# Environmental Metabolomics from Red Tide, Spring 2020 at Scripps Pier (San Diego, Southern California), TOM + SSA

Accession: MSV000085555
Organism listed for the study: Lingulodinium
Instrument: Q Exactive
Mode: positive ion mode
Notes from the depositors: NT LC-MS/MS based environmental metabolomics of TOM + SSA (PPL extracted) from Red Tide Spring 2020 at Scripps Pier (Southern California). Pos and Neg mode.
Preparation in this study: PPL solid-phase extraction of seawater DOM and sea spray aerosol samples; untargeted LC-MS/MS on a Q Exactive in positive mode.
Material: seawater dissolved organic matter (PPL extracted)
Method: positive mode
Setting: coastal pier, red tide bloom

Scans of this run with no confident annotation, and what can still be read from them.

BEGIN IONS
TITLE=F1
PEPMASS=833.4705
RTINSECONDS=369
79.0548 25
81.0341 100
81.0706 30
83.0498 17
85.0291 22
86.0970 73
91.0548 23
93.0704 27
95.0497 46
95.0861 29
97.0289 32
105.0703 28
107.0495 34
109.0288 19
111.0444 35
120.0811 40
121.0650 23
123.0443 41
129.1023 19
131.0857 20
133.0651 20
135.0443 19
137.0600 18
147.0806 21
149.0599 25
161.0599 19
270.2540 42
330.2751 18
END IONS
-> Small ions: 137.0600 C8H9O2+, 131.0857 C10H11+, 123.0443 C7H7O2+, 121.0650 C8H9O+, 111.0444 C6H7O2+, 109.0288 C6H5O2+, 107.0495 C7H7O+, 105.0703 C8H9+, 97.0289 C5H5O2+, 95.0861 C7H11+, 95.0497 C6H7O+, 93.0704 C7H9+, 91.0548 C7H7+, 86.0970 C5H12N+, 83.0498 C5H7O+, 81.0341 C5H5O+, 79.0548 C6H7+. Possible markers: 91.0548 (benzyl or tropylium), 86.0970 (leucine or isoleucine immonium). Formula: undetermined. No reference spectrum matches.

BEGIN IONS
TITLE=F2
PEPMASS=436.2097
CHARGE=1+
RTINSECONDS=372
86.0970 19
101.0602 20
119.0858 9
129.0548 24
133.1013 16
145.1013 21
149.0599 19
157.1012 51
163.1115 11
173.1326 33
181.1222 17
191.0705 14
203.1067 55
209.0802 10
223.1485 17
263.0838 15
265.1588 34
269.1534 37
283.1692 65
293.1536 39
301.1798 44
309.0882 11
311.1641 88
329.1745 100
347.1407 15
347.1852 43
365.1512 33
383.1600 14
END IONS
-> Likely calcium adduct ion: CaC17H36N2O8+.

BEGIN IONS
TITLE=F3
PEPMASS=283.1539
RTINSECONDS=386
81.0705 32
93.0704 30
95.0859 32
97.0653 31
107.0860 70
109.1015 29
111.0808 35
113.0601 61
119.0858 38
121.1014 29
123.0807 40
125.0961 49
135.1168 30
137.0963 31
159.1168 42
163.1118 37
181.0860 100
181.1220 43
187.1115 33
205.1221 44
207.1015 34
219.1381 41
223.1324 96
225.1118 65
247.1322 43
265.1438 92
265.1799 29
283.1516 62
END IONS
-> Losses from the precursor: H2O to 265.1438, 2 H2O to 247.1322, C2H4O2 to 223.1324, CH2O2 + H2O to 219.1381. Small ions: 163.1118 C11H15O+, 159.1168 C12H15+, 137.0963 C9H13O+, 135.1168 C10H15+, 125.0961 C8H13O+, 123.0807 C8H11O+, 121.1014 C9H13+, 119.0858 C9H11+, 113.0601 C6H9O2+, 111.0808 C7H11O+, 109.1015 C8H13+, 107.0860 C8H11+, 97.0653 C6H9O+, 95.0859 C7H11+, 93.0704 C7H9+, 81.0705 C6H9+. Formula: undetermined. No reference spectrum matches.

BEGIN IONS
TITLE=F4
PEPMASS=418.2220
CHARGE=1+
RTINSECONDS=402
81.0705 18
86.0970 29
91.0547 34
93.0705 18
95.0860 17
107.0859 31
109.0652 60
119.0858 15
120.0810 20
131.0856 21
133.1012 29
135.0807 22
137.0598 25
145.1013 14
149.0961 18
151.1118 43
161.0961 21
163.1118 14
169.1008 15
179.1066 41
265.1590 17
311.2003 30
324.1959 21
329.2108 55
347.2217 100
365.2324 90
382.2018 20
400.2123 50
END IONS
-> Losses from the precursor: H2O to 400.2123, 2 H2O to 382.2018. Small ions: 163.1118 C11H15O+, 151.1118 C10H15O+, 149.0961 C10H13O+, 145.1013 C11H13+, 135.0807 C9H11O+, 133.1012 C10H13+, 131.0856 C10H11+, 119.0858 C9H11+, 109.0652 C7H9O+, 107.0859 C8H11+, 95.0860 C7H11+, 93.0705 C7H9+, 91.0547 C7H7+, 86.0970 C5H12N+, 81.0705 C6H9+. Possible markers: 91.0547 (benzyl or tropylium), 86.0970 (leucine or isoleucine immonium). Formula: undetermined. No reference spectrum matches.

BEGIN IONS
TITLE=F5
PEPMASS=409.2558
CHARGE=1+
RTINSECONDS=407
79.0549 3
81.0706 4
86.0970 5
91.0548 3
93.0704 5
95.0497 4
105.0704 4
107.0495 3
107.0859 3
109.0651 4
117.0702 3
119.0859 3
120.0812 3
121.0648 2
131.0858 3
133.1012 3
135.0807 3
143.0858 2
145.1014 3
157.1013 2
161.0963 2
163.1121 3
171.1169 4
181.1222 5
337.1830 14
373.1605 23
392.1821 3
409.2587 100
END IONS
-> Small ions: 171.1169 C13H15+, 163.1121 C11H15O+, 157.1013 C12H13+, 145.1014 C11H13+, 143.0858 C11H11+, 135.0807 C9H11O+, 133.1012 C10H13+, 131.0858 C10H11+, 121.0648 C8H9O+, 119.0859 C9H11+, 117.0702 C9H9+, 109.0651 C7H9O+, 107.0859 C8H11+, 107.0495 C7H7O+, 105.0704 C8H9+, 95.0497 C6H7O+, 93.0704 C7H9+, 91.0548 C7H7+, 86.0970 C5H12N+. Possible markers: 86.0970 (leucine or isoleucine immonium). Formula: undetermined. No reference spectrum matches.

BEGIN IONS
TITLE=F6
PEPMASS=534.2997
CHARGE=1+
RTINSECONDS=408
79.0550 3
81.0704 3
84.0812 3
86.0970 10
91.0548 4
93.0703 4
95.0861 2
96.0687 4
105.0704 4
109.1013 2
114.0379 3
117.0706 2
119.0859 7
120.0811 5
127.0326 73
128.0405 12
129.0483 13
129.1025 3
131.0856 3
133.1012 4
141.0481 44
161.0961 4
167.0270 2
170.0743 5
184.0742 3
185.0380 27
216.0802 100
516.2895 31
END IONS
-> Losses from the precursor: H2O to 516.2895. Formula candidates: C28H44N3O5S+ 0.82. If right, neutral C28H43N3O5S, [M+H]+. Assuming C28H44N3O5S+: fragment formulas: 516.2895 C28H42N3O4S+, 170.0743 C7H12N3S+, 161.0961 C11H13O+, 141.0481 C6H9N2S+, 129.0483 C5H9N2S+, 127.0326 C5H7N2S+, 119.0859 C9H11+, 91.0548 C7H7+, 86.0970 C5H12N+. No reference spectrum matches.

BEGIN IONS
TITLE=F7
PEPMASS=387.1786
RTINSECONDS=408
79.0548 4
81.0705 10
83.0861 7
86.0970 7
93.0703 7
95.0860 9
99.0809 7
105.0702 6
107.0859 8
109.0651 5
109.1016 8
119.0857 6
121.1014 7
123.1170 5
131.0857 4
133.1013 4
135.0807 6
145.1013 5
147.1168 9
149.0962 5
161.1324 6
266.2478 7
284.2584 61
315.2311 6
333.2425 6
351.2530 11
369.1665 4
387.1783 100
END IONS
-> Small ions: 161.1324 C12H17+, 149.0962 C10H13O+, 147.1168 C11H15+, 145.1013 C11H13+, 135.0807 C9H11O+, 133.1013 C10H13+, 131.0857 C10H11+, 123.1170 C9H15+, 121.1014 C9H13+, 119.0857 C9H11+, 109.1016 C8H13+, 109.0651 C7H9O+, 107.0859 C8H11+, 105.0702 C8H9+, 99.0809 C6H11O+, 95.0860 C7H11+, 93.0703 C7H9+, 86.0970 C5H12N+, 83.0861 C6H11+, 81.0705 C6H9+, 79.0548 C6H7+. Formula: undetermined. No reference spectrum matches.

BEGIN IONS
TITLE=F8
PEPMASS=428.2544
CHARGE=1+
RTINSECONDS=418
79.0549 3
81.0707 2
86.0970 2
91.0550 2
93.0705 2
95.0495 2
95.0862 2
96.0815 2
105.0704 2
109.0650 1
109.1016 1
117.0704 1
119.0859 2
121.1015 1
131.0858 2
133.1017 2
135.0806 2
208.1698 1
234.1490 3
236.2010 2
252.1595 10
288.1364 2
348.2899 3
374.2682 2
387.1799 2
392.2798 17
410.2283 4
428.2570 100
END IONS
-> Losses from the precursor: HCl to 392.2798, HPO3 to 348.2899. Small ions: 135.0806 C9H11O+, 133.1017 C10H13+, 131.0858 C10H11+, 121.1015 C9H13+, 119.0859 C9H11+, 117.0704 C9H9+, 109.1016 C8H13+, 109.0650 C7H9O+, 105.0704 C8H9+, 96.0815 C6H10N+, 95.0495 C6H7O+, 93.0705 C7H9+, 86.0970 C5H12N+. Formula: undetermined. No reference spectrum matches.

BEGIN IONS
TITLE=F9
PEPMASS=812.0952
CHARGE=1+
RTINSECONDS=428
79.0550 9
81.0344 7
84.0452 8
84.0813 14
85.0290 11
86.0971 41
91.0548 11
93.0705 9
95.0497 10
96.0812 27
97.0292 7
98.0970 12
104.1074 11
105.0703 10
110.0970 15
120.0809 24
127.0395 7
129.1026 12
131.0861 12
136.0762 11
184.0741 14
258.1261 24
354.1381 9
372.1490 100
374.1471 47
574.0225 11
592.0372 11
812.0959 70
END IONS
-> Small ions: 136.0762 C8H10NO+, 131.0861 C10H11+, 127.0395 C6H7O3+, 110.0970 C7H12N+, 105.0703 C8H9+, 104.1074 C5H14NO+, 98.0970 C6H12N+, 96.0812 C6H10N+, 95.0497 C6H7O+, 93.0705 C7H9+, 91.0548 C7H7+, 86.0971 C5H12N+, 85.0290 C4H5O2+, 84.0813 C5H10N+. Formula: undetermined. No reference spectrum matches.

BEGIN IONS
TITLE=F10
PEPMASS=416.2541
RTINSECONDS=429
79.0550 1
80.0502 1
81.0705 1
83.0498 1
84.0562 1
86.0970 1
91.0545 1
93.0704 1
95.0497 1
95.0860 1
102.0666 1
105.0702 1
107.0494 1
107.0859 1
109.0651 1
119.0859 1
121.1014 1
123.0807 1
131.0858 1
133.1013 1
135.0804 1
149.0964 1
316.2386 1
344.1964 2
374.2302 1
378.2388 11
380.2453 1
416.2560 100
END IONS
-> Formula candidates: C23H34N3O4+ 0.67. If right, neutral C23H33N3O4, [M+H]+. Assuming C23H34N3O4+: peaks explained: 378.2388 C20H32N3O4+, 344.1964 C19H26N3O3+, 316.2386 C19H30N3O+, 149.0964 C10H13O+, 135.0804 C9H11O+, 133.1013 C10H13+, 131.0858 C10H11+, 123.0807 C8H11O+, 121.1014 C9H13+, 119.0859 C9H11+, 109.0651 C7H9O+, 107.0859 C8H11+, 107.0494 C7H7O+, 105.0702 C8H9+, 102.0666 C3H8N3O+, 95.0860 C7H11+, 95.0497 C6H7O+, 93.0704 C7H9+, 91.0545 C7H7+, 86.0970 C5H12N+, 84.0562 C3H6N3+, 83.0498 C5H7O+, 81.0705 C6H9+, 80.0502 C5H6N+, 79.0550 C6H7+. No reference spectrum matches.

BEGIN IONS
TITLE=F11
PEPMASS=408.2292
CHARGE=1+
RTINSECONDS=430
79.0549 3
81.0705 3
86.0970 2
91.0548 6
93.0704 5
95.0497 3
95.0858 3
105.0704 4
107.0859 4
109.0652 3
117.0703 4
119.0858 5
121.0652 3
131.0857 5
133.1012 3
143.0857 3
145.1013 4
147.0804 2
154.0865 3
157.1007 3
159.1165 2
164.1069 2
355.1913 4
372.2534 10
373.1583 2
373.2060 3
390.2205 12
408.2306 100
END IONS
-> Losses from the precursor: H2O to 390.2205, HCl to 372.2534. Small ions: 164.1069 C10H14NO+, 154.0865 C8H12NO2+, 145.1013 C11H13+, 143.0857 C11H11+, 133.1012 C10H13+, 131.0857 C10H11+, 121.0652 C8H9O+, 119.0858 C9H11+, 117.0703 C9H9+, 109.0652 C7H9O+, 107.0859 C8H11+, 105.0704 C8H9+, 95.0858 C7H11+, 95.0497 C6H7O+, 93.0704 C7H9+, 91.0548 C7H7+, 86.0970 C5H12N+, 81.0705 C6H9+. Possible markers: 91.0548 (benzyl or tropylium), 86.0970 (leucine or isoleucine immonium). Formula: undetermined. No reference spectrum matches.

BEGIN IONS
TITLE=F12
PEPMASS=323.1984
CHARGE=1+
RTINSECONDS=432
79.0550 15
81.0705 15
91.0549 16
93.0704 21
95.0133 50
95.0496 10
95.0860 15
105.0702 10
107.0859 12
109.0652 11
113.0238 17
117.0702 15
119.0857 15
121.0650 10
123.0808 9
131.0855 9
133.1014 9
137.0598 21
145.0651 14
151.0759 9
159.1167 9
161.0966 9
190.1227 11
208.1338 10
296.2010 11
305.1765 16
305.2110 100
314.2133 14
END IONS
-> Tentative composition C20H28NaO2+.
Assigned peaks: m/z 79.0550 C6H7+; m/z 81.0705 C6H9+; m/z 91.0549 C7H7+; m/z 93.0704 C7H9+; m/z 95.0133 C5H3O2+; m/z 95.0496 C6H7O+; m/z 95.0860 C7H11+; m/z 105.0702 C8H9+; m/z 107.0859 C8H11+; m/z 109.0652 C7H9O+; m/z 117.0702 C9H9+; m/z 119.0857 C9H11+; m/z 121.0650 C8H9O+; m/z 123.0808 C8H11O+; m/z 131.0855 C10H11+ (C10H17NaO2 lost); m/z 133.1014 C10H13+ (C10H15NaO2 lost); m/z 137.0598 C8H9O2+ (C12H19Na lost); m/z 145.0651 C10H9O+ (C10H19NaO lost); m/z 151.0759 C9H11O2+ (C11H17Na lost); m/z 159.1167 C12H15+ (C8H13NaO2 lost); m/z 161.0966 C11H13O+ (C9H15NaO lost)
Structure candidates for C20H28O2 [M+Na]+, most likely first: Methandrostenolone, CC12C=CC(=O)C=C1CCC1C2CCC2(C)C1CCC2(C)O: 0.08; Etynodiol, C#CC1(O)CCC2C3CCC4=CC(O)CCC4C3CCC21C: 0.05; something else: 0.87

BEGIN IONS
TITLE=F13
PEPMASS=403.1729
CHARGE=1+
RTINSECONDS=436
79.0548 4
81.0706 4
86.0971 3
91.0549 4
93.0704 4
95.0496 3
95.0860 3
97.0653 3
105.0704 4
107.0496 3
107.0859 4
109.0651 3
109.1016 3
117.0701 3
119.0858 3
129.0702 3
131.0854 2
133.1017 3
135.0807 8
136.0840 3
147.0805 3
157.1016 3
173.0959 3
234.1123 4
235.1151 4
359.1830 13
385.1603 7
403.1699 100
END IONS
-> Losses from the precursor: CO2 to 359.1830. Small ions: 157.1016 C12H13+, 135.0807 C9H11O+, 133.1017 C10H13+, 131.0854 C10H11+, 129.0702 C10H9+, 119.0858 C9H11+, 117.0701 C9H9+, 109.1016 C8H13+, 109.0651 C7H9O+, 107.0859 C8H11+, 107.0496 C7H7O+, 105.0704 C8H9+, 97.0653 C6H9O+, 95.0860 C7H11+, 95.0496 C6H7O+, 93.0704 C7H9+, 91.0549 C7H7+, 86.0971 C5H12N+, 79.0548 C6H7+. Possible markers: 91.0549 (benzyl or tropylium), 86.0971 (leucine or isoleucine immonium). Formula: undetermined. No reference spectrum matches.

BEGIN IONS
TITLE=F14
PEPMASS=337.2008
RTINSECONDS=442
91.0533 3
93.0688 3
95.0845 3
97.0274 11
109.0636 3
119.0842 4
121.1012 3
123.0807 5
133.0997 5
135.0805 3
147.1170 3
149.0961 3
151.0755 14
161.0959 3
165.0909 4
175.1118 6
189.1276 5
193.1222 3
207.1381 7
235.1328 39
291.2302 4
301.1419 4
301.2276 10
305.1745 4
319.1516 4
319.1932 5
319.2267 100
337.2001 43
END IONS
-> Ion formula C19H29O5+; adduct and structure open.

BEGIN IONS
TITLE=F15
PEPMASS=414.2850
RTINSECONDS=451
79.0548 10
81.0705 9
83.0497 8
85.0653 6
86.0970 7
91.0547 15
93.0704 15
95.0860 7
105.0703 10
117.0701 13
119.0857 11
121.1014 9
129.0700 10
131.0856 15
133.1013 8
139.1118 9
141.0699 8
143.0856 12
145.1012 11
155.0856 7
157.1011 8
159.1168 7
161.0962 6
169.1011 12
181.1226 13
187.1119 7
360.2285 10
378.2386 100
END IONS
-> Ion C22H40NO6+, likely [M+NH4]+ of C22H36O6; structure open.
Assigned peaks: m/z 79.0548 C6H7+; m/z 81.0705 C6H9+; m/z 83.0497 C5H7O+; m/z 85.0653 C5H9O+; m/z 91.0547 C7H7+; m/z 93.0704 C7H9+; m/z 95.0860 C7H11+; m/z 105.0703 C8H9+; m/z 117.0701 C9H9+; m/z 119.0857 C9H11+; m/z 121.1014 C9H13+; m/z 129.0700 C10H9+; m/z 131.0856 C10H11+; m/z 133.1013 C10H13+; m/z 139.1118 C9H15O+; m/z 141.0699 C11H9+; m/z 143.0856 C11H11+; m/z 145.1012 C11H13+; m/z 155.0856 C12H11+; m/z 157.1011 C12H13+; m/z 159.1168 C12H15+; m/z 161.0962 C11H13O+; m/z 169.1011 C13H13+; m/z 181.1226 C11H17O2+; m/z 187.1119 C13H15O+

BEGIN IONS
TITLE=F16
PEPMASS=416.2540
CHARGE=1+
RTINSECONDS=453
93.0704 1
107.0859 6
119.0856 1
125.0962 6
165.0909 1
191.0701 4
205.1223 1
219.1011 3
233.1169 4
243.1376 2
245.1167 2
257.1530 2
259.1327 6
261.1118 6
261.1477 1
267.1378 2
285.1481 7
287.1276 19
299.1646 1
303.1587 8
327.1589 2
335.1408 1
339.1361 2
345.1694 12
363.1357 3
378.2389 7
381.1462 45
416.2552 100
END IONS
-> Small ions: 125.0962 C8H13O+, 107.0859 C8H11+. Formula: undetermined. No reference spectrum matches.

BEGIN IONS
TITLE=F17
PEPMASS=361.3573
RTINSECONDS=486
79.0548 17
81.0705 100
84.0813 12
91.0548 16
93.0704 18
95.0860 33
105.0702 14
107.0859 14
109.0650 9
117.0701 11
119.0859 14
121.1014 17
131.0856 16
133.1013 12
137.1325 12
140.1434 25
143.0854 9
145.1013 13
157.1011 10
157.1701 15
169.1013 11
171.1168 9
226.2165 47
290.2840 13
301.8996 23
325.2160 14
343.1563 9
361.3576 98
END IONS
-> Small ions: 157.1701 C9H21N2+, 157.1011 C12H13+, 145.1013 C11H13+, 143.0854 C11H11+, 140.1434 C9H18N+, 137.1325 C10H17+, 133.1013 C10H13+, 131.0856 C10H11+, 121.1014 C9H13+, 119.0859 C9H11+, 117.0701 C9H9+, 109.0650 C7H9O+, 107.0859 C8H11+, 105.0702 C8H9+, 95.0860 C7H11+, 93.0704 C7H9+, 91.0548 C7H7+, 84.0813 C5H10N+, 81.0705 C6H9+, 79.0548 C6H7+. Possible markers: 91.0548 (benzyl or tropylium). Formula: undetermined. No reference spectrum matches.

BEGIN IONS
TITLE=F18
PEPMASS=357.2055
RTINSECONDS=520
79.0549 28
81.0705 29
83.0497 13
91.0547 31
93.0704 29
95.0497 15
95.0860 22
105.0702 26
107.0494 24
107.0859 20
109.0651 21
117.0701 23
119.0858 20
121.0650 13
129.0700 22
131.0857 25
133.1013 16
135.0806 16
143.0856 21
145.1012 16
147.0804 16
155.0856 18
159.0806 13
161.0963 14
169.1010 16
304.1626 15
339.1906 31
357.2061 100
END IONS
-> Ion formula C22H29O4+; adduct and structure open.
Assigned peaks: m/z 79.0549 C6H7+; m/z 81.0705 C6H9+; m/z 83.0497 C5H7O+; m/z 91.0547 C7H7+; m/z 93.0704 C7H9+; m/z 95.0497 C6H7O+; m/z 95.0860 C7H11+; m/z 105.0702 C8H9+; m/z 107.0494 C7H7O+; m/z 107.0859 C8H11+; m/z 109.0651 C7H9O+; m/z 117.0701 C9H9+; m/z 119.0858 C9H11+; m/z 121.0650 C8H9O+; m/z 129.0700 C10H9+; m/z 131.0857 C10H11+; m/z 133.1013 C10H13+; m/z 135.0806 C9H11O+; m/z 143.0856 C11H11+; m/z 145.1012 C11H13+; m/z 147.0804 C10H11O+; m/z 155.0856 C12H11+; m/z 159.0806 C11H11O+ (C11H18O3 lost); m/z 161.0963 C11H13O+ (C11H16O3 lost); m/z 169.1010 C13H13+ (C9H16O4 lost); m/z 357.2061 precursor

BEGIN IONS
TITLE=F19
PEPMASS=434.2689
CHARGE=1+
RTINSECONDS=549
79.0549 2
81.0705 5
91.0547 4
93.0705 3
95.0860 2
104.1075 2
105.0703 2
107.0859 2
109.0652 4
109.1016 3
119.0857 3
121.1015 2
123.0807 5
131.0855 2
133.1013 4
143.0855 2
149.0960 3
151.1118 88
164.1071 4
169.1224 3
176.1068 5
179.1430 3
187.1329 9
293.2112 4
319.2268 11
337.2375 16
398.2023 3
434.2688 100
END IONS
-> Formula candidates: C28H36NO3+ 0.85. If right, neutral C28H35NO3, [M+H]+. Assuming C28H36NO3+: assigned ions: 319.2268 C20H31O3+, 293.2112 C18H29O3+, 187.1329 C10H19O3+, 176.1068 C11H14NO+, 164.1071 C10H14NO+, 151.1118 C10H15O+, 133.1013 C10H13+, 123.0807 C8H11O+, 109.0652 C7H9O+, 91.0547 C7H7+, 81.0705 C6H9+. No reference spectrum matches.
